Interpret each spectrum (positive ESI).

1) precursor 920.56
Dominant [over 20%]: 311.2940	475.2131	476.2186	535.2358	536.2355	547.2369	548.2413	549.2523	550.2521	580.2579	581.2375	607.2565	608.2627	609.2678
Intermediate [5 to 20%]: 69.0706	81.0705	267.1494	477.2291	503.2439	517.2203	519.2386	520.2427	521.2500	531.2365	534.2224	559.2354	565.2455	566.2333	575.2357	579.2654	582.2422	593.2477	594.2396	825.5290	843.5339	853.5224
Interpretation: C55H75N4O8+; most likely C55H74N4O8 as [M+H]+. No structure assigned. What was isolated is the M+1 isotope of that ion. Estimated probability 0.75. RT = 10.1 min

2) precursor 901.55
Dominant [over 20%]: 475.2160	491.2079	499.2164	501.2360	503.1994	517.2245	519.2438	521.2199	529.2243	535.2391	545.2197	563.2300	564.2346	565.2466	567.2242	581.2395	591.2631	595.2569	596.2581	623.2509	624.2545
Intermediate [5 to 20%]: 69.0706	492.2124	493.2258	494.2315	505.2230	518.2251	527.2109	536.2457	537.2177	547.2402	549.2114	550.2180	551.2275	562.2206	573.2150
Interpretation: Small ions: 69.0706 C5H9+. RT = 9.9 min

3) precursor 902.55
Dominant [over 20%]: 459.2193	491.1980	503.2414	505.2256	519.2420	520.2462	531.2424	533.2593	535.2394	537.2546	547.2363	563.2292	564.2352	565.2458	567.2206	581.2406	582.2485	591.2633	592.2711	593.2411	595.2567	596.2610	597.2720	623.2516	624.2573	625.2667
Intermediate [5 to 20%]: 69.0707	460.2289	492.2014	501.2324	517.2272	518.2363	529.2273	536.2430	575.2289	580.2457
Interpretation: Best ion formula, uncertain: C55H73N4O7+. What was isolated is the M+1 isotope of that ion. Estimated probability 0.65. RT = 9.8 min

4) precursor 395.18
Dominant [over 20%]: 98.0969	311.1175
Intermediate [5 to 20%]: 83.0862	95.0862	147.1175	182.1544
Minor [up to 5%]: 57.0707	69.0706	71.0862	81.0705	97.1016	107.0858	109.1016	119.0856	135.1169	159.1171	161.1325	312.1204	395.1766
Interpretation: Small ions: 147.1175 C11H15+, 98.0969 C6H12N+, 95.0862 C7H11+, 83.0862 C6H11+. RT = 10.1 min

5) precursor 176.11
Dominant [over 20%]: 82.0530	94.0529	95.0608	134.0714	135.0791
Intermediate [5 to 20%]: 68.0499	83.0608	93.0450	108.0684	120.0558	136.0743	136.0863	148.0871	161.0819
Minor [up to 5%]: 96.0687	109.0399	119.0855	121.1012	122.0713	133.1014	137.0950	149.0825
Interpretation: Unassigned. RT = 10.1 min

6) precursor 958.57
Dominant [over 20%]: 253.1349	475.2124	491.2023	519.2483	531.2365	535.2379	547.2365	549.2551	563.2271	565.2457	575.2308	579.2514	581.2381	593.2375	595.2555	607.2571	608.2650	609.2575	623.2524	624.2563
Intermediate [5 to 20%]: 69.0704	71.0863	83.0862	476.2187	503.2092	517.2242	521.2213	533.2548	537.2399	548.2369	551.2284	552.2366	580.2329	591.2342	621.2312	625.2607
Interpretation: Small ions: 83.0862 C6H11+, 71.0863 C5H11+, 69.0704 C5H9+. RT = 9.9 min

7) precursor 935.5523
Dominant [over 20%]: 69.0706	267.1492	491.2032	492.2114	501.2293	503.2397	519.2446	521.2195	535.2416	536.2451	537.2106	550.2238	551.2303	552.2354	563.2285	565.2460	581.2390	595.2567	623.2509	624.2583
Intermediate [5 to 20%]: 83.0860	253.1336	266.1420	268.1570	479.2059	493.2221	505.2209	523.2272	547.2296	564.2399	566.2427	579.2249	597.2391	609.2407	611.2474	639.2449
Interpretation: Small ions: 83.0860 C6H11+, 69.0706 C5H9+. RT = 9.9 min

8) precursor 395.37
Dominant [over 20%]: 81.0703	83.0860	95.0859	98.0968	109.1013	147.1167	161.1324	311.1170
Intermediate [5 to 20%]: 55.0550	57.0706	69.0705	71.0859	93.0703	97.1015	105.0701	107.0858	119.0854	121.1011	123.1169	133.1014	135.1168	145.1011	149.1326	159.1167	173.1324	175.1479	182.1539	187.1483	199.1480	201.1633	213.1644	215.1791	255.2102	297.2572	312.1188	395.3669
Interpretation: Small ions: 173.1324 C13H17+, 161.1324 C12H17+, 159.1167 C12H15+, 149.1326 C11H17+, 147.1167 C11H15+, 145.1011 C11H13+, 119.0854 C9H11+, 109.1013 C8H13+, 107.0858 C8H11+, 105.0701 C8H9+, 98.0968 C6H12N+, 97.1015 C7H13+, 95.0859 C7H11+, 93.0703 C7H9+, 83.0860 C6H11+, 81.0703 C6H9+, 71.0859 C5H11+, 69.0705 C5H9+, 57.0706 C4H9+, 55.0550 C4H7+. RT = 10.0 min

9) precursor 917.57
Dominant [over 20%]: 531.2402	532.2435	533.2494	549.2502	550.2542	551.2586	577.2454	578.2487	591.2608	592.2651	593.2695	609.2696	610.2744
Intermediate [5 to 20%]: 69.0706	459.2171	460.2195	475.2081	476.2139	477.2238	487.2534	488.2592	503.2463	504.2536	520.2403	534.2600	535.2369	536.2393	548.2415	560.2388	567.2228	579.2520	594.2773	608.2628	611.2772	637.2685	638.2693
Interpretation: Small ions: 69.0706 C5H9+. RT = 9.9 min

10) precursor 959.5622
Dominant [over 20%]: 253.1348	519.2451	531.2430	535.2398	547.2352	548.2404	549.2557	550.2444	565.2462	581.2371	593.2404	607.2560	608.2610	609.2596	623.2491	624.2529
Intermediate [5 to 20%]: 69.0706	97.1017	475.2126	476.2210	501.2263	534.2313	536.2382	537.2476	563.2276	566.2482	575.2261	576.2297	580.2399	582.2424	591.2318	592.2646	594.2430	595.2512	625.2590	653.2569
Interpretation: Small ions: 97.1017 C7H13+, 69.0706 C5H9+. RT = 9.9 min

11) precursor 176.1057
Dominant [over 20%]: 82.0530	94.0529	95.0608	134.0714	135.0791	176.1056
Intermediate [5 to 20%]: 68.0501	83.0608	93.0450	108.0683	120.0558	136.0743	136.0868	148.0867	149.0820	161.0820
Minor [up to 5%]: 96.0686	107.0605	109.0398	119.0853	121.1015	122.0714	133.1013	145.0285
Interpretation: Small ions: 148.0867 C8H10N3+, 136.0868 C7H10N3+, 134.0714 C7H8N3+, 120.0558 C6H6N3+, 68.0501 C4H6N+. RT = 10.2 min

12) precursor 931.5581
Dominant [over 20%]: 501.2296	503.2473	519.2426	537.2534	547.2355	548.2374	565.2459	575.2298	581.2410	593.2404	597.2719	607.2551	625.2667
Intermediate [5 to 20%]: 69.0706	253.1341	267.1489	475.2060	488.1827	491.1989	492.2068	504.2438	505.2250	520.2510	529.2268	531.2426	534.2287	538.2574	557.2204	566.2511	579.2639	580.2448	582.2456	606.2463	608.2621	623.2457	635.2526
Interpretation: Small ions: 69.0706 C5H9+. RT = 9.9 min

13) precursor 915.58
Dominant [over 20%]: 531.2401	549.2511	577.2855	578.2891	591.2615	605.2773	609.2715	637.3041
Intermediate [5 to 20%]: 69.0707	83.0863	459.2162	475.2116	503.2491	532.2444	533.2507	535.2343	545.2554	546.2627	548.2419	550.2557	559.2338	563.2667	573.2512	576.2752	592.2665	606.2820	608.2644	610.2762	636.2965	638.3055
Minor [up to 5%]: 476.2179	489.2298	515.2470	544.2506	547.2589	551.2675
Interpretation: Small ions: 83.0863 C6H11+, 69.0707 C5H9+. RT = 9.8 min

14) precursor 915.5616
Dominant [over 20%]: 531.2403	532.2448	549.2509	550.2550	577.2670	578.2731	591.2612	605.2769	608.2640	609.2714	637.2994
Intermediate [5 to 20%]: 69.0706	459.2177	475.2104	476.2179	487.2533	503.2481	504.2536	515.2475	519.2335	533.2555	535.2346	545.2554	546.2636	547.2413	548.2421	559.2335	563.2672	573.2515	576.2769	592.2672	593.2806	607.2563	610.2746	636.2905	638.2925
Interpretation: Small ions: 69.0706 C5H9+. RT = 9.8 min

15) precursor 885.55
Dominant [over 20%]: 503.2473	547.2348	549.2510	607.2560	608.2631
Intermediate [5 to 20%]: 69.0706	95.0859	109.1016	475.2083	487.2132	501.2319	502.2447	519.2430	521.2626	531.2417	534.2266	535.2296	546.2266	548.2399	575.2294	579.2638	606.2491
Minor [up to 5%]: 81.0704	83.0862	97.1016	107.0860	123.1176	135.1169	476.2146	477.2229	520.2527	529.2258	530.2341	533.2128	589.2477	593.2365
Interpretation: Small ions: 109.1016 C8H13+, 95.0859 C7H11+, 69.0706 C5H9+. RT = 10.1 min

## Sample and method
Organism: Euphorbiaceae
MS platform: Q-Exactive Plus
Preparation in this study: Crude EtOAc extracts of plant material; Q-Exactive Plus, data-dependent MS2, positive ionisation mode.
Method: Q-Exactive Plus, ddMS2, positive mode
Extract: ethyl acetate
Setting: New Caledonia
Material: plant crude extract
Title: New Caledonian Euphorbiaceae part1
Accession: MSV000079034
